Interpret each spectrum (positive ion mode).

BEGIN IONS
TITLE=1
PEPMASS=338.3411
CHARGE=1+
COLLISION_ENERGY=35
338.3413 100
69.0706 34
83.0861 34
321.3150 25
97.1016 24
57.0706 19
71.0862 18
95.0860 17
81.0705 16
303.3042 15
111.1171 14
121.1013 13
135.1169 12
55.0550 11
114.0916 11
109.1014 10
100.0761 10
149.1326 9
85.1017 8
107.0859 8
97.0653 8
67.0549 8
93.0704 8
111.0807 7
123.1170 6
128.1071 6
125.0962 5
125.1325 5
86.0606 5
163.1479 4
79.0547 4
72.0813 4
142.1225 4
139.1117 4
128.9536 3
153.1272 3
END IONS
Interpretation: Likely formula C22H43NO ([M+H]+, ion C22H44NO+). Estimated probability 0.95. Eluted at 4.1 min.
Peak assignments: 55.0550 C4H7+ | 57.0706 C4H9+ | 67.0549 C5H7+ | 69.0706 C5H9+ | 71.0862 C5H11+ | 72.0813 C4H10N+ | 79.0547 C6H7+ | 81.0705 C6H9+ | 83.0861 C6H11+ | 85.1017 C6H13+ | 86.0606 C4H8NO+ | 93.0704 C7H9+ | 95.0860 C7H11+ | 97.0653 C6H9O+ | 97.1016 C7H13+ | 100.0761 C5H10NO+ | 107.0859 C8H11+ | 109.1014 C8H13+ | 111.0807 C7H11O+ | 111.1171 C8H15+ | 114.0916 C6H12NO+ | 121.1013 C9H13+ | 123.1170 C9H15+ | 125.0962 C8H13O+ | 125.1325 C9H17+ | 128.1071 C7H14NO+ | 135.1169 C10H15+ | 139.1117 C9H15O+ | 142.1225 C8H16NO+ | 149.1326 C11H17+ | 153.1272 C10H17O+ | 163.1479 C12H19+ | 321.3150 C22H41O+ (NH3 lost) | 338.3413 C22H44NO+ (precursor)

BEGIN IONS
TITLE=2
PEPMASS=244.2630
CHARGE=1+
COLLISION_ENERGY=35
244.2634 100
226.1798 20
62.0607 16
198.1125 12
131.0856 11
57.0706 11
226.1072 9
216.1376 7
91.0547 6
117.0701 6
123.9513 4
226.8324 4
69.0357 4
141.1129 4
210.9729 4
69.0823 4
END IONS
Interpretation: Likely formula C15H33NO ([M+H]+, ion C15H34NO+). The spectrum may be mixed. Eluted at 3.8 min.

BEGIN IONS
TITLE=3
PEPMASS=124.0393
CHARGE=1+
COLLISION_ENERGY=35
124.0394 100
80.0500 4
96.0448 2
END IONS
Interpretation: [M+H]+ of C6H5NO2; best candidate, uncertain: nicotinic acid, O=C(O)c1cccnc1. Estimated probability 0.65. Eluted at 3.9 min.
Peak assignments: 80.0500 C5H6N+ (CO2 lost) | 96.0448 C5H6NO+ (CO lost) | 124.0394 C6H6NO2+ (precursor)
Chance of each structure for C6H5NO2 [M+H]+: nicotinic acid, O=C(O)c1cccnc1, p=0.65 | Isonicotinic acid, O=C(O)c1ccncc1, p=0.18 | not listed, p=0.17

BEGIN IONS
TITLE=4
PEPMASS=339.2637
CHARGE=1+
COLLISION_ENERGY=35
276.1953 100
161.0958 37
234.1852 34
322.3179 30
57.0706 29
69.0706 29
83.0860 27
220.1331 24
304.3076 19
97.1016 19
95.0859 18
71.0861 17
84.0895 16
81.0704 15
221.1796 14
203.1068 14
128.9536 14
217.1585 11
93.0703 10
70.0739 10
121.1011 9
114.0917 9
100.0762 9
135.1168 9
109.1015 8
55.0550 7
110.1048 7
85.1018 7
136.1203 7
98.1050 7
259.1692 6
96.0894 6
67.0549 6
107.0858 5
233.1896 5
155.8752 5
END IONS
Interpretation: Fragments with one fitting formula: 135.1168 C10H15+, 121.1011 C9H13+, 114.0917 C6H12NO+, 109.1015 C8H13+, 107.0858 C8H11+, 100.0762 C5H10NO+, 97.1016 C7H13+, 95.0859 C7H11+, 93.0703 C7H9+, 85.1018 C6H13+, 83.0860 C6H11+, 81.0704 C6H9+, 71.0861 C5H11+, 67.0549 C5H7+. Eluted at 4.1 min.

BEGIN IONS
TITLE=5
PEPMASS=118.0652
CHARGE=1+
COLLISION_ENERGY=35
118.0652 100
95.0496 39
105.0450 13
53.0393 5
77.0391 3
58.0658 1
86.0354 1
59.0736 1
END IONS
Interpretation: Ion formula probably C8H8N+. Eluted at 3.7 min.

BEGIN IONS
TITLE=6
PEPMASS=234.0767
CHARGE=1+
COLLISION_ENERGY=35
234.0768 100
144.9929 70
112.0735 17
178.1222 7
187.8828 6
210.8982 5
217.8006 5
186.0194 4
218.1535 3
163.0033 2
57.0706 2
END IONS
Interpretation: [M+Na]+ of C7H17NO4S; best candidate, uncertain: C[N+](C)(CCO)CCCS(=O)(=O)[O-]. Likely class: Organic sulfonic acids and derivatives. Estimated probability 0.54. Eluted at 4.1 min.
Peak assignments: 112.0735 C4H11NNaO+ | 144.9929 C3H6NaO3S+ (C4H11NO lost) | 234.0768 C7H17NNaO4S+ (precursor)
Chance of each structure for C7H17NO4S [M+Na]+: C[N+](C)(CCO)CCCS(=O)(=O)[O-], p=0.54 | not listed, p=0.46

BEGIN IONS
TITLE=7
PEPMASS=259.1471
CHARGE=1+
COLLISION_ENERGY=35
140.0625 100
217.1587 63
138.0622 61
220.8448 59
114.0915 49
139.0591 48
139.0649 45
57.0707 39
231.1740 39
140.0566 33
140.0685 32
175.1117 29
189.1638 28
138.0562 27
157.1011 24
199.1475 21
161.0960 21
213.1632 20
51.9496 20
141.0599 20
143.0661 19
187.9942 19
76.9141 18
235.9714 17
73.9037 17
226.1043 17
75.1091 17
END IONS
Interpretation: Fragments with one fitting formula: 157.1011 C12H13+, 114.0915 C6H12NO+. Eluted at 3.8 min.

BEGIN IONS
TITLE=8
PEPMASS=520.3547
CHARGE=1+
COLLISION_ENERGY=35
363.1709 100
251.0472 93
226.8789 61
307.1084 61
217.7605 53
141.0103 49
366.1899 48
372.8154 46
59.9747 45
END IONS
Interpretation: Ion formula probably C30H51NO4P+. This scan alone may not settle the call. Eluted at 3.7 min.

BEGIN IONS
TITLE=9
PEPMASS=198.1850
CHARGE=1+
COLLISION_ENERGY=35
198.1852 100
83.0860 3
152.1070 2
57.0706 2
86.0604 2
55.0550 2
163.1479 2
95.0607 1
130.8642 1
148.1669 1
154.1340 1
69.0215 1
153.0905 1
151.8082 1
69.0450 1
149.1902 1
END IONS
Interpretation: Ion formula C12H24NO+; adduct and structure open. Eluted at 3.7 min.

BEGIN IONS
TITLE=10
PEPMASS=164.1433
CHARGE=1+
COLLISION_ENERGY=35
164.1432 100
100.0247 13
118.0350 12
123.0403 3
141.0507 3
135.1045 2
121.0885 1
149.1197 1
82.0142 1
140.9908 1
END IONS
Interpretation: Ion formula probably C11H18N+. Eluted at 4.0 min.

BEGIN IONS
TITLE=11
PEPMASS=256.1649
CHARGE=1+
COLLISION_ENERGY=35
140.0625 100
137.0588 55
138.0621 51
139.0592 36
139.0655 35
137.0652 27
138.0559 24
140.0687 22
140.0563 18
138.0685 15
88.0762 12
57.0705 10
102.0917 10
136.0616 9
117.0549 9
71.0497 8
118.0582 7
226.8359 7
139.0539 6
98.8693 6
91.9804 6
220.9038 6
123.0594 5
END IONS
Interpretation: Ion formula probably C12H22N3O3+. This scan alone may not settle the call. Estimated probability 0.85. The spectrum may be mixed. Eluted at 3.8 min.
Peak assignments: 57.0705 C4H9+ | 71.0497 C4H7O+ | 88.0762 C4H10NO+ | 102.0917 C5H12NO+ | 117.0549 C5H9O3+ | 137.0588 C6H7N3O+• | 138.0559 C7H8NO2+ | 138.0685 C8H10O2+• | 139.0539 C11H7+ | 140.0625 C11H8+•

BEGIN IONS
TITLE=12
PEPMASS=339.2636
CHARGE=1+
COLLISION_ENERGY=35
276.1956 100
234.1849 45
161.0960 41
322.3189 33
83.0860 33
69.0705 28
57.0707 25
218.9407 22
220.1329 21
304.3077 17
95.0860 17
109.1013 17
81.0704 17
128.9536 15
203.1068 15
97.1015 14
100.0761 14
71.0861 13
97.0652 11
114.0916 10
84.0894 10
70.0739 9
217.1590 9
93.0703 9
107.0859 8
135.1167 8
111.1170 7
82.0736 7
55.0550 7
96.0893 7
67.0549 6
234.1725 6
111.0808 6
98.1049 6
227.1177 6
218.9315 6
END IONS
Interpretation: Fragments with one fitting formula: 135.1167 C10H15+, 114.0916 C6H12NO+, 111.1170 C8H15+, 111.0808 C7H11O+, 109.1013 C8H13+, 107.0859 C8H11+, 100.0761 C5H10NO+, 97.1015 C7H13+, 97.0652 C6H9O+, 95.0860 C7H11+, 93.0703 C7H9+, 83.0860 C6H11+, 81.0704 C6H9+, 71.0861 C5H11+, 69.0705 C5H9+. Eluted at 3.7 min.

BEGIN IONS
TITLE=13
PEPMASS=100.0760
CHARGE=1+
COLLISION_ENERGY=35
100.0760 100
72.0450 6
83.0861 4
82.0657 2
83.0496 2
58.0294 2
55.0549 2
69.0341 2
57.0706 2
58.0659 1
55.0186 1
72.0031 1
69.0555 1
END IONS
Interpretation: Likely formula C5H9NO ([M+H]+, ion C5H10NO+). Estimated probability 0.87. Eluted at 3.7 min.
Peak assignments: 55.0186 C3H3O+ (C2H7N lost) | 55.0549 C4H7+ (CH3NO lost) | 57.0706 C4H9+ (HNCO lost) | 58.0294 C2H4NO+ (C3H6 lost) | 58.0659 C3H8N+ (C2H2O lost) | 69.0341 C4H5O+ (CH5N lost) | 72.0450 C3H6NO+ (C2H4 lost) | 82.0657 C5H8N+ (H2O lost) | 83.0496 C5H7O+ (NH3 lost) | 100.0760 C5H10NO+ (precursor)
Chance of each structure for C5H9NO [M+H]+: Butyl isocyanate, CCCCN=C=O, p=0.16 | 4-ethylazetidin-2-one, CCC1CC(=O)N1, p=0.07 | not listed, p=0.77

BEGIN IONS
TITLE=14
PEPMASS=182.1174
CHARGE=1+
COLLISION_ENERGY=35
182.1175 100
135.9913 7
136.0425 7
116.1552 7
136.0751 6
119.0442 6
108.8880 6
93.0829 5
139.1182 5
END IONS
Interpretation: Ion formula probably C10H16NO2+. The spectrum may be mixed. Eluted at 3.9 min.

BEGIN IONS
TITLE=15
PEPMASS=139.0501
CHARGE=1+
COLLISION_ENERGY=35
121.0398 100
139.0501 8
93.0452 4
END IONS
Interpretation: Likely Urocanic acid, O=C(O)C=Cc1cnc[nH]1 (C6H6N2O2, [M+H]+). Estimated probability 0.70. Eluted at 3.7 min.
Peak assignments: 121.0398 C6H5N2O+ (H2O lost) | 139.0501 C6H7N2O2+ (precursor)
Chance of each structure for C6H6N2O2 [M+H]+: Urocanic acid, O=C(O)C=Cc1cnc[nH]1, p=0.70 | not listed, p=0.30

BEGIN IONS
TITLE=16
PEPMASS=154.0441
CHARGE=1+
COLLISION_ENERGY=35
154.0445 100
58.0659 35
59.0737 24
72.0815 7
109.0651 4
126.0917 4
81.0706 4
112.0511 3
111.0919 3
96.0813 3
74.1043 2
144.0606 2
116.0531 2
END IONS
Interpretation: Fragments with one fitting formula: 109.0651 C7H9O+. The spectrum may be mixed. Eluted at 4.0 min.

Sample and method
Mass spectrometer: Q Exactive
Sample: treatment: 13C7,15N-labelled homarine; setting: Puget Sound seawater, 8 m depth, summer; material: marine particulate matter on filter; dose: 90 nM; method: HILIC positive mode DDA; time: 48 hours; latitude and longitude as deposited: 48.15 N, 123.01 W
Dataset: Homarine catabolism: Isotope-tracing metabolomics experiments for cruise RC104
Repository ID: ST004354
